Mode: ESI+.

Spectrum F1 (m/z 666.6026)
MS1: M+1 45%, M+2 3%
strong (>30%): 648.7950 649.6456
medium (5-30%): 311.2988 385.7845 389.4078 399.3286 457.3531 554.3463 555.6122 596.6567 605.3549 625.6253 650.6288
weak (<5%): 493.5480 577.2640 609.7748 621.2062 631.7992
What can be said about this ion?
Tentative composition C41H80NO5+. Much of the strong signal is not assigned to this ion. tR 101.6 min. Collision energy 35.

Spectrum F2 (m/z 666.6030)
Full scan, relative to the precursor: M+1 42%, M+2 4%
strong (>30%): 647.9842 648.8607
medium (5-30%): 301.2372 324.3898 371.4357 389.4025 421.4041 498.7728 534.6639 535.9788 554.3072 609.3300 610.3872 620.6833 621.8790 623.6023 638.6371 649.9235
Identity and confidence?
Tentative composition C41H80NO5+. A better scan would help confirm this. Much of the strong signal is not assigned to this ion. tR 103.1 min. Collision energy 35.

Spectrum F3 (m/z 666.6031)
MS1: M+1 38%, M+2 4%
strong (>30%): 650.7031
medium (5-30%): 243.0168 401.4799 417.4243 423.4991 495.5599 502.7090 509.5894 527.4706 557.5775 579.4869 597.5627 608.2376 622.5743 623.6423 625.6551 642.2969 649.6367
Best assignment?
Tentative composition C41H80NO5+. A better scan would help confirm this. Much of the strong signal is not assigned to this ion. tR 103.3 min. Collision energy 35.

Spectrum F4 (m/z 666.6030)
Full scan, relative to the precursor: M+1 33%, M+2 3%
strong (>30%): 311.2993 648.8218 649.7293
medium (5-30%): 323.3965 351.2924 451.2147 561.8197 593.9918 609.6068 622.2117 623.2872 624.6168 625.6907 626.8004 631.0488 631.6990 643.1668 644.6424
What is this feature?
Tentative composition C41H80NO5+. Much of the strong signal is not assigned to this ion. tR 103.2 min. Collision energy 35.

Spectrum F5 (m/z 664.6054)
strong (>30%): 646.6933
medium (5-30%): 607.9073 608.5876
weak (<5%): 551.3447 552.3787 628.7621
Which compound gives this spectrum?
Likely inorganic or metal-containing ion. The spectrum may be mixed. tR 102.6 min. Collision energy 35.

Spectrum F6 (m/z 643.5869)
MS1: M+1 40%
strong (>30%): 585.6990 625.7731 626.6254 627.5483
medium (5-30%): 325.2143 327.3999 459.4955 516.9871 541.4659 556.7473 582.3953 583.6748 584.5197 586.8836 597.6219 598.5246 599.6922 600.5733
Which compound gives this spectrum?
Likely inorganic or metal-containing ion. tR 103.9 min. Collision energy 35.

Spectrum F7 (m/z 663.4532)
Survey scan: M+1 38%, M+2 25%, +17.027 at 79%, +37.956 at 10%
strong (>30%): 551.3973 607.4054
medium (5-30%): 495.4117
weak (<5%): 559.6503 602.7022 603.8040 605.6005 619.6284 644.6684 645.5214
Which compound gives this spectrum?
Ranked ion formulas (unconfirmed): C35H69O7P2+ 0.33. tR 104.0 min. Collision energy 35.

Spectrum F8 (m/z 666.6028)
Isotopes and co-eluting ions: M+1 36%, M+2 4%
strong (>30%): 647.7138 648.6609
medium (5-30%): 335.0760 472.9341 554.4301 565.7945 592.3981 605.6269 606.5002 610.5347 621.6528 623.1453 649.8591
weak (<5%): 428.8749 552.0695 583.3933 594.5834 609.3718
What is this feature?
Tentative composition C41H80NO5+. A better scan would help confirm this. Much of the strong signal is not assigned to this ion. tR 103.1 min. Collision energy 35.

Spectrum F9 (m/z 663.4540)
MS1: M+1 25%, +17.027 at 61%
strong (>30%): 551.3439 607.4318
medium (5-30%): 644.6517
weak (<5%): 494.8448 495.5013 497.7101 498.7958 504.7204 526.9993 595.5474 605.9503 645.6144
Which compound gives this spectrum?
Unknown. tR 101.9 min. Collision energy 35.

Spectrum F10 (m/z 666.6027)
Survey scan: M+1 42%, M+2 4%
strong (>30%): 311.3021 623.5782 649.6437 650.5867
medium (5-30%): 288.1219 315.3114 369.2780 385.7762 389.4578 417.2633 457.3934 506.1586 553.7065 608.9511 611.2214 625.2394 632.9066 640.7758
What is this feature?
Tentative composition C41H80NO5+. Much of the strong signal is not assigned to this ion. tR 103.0 min. Collision energy 35.

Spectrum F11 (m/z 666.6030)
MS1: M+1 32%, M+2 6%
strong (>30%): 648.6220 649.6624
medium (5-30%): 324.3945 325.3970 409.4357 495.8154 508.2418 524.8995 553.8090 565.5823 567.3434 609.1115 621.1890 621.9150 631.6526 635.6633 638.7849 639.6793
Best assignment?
Tentative composition C41H80NO5+. A better scan would help confirm this. Much of the strong signal is not assigned to this ion. tR 101.5 min. Collision energy 35.

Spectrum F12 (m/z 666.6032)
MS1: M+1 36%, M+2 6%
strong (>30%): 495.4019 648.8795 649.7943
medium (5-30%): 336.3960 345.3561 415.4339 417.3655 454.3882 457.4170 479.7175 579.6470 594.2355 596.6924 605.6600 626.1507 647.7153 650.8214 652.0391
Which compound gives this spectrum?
Tentative composition C41H80NO5+. A better scan would help confirm this. Much of the strong signal is not assigned to this ion. tR 103.2 min. Collision energy 35.

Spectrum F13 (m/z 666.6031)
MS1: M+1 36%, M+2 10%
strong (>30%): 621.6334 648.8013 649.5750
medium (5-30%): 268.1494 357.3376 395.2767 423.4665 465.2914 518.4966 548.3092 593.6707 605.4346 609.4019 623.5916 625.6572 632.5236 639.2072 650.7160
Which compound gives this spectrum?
Tentative composition C41H80NO5+. Much of the strong signal is not assigned to this ion. tR 103.6 min. Collision energy 35.

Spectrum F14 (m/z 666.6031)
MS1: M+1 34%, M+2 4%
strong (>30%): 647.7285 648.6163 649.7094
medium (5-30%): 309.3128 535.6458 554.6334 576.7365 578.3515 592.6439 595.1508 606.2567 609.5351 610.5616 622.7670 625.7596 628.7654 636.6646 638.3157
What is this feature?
Likely inorganic or metal-containing ion. tR 103.1 min. Collision energy 35.

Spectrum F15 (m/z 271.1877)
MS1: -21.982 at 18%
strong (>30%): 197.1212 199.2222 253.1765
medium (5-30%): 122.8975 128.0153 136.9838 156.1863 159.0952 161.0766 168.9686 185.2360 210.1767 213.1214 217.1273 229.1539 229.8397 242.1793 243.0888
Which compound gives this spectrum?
Precursor loses H2O to 253.1765. tR 104.1 min. Collision energy 35.

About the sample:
Acquired on: LTQ-FT (Thermo Fisher Scientific)
Sample: blank injection
Data set: LC-MS analysis of parsley
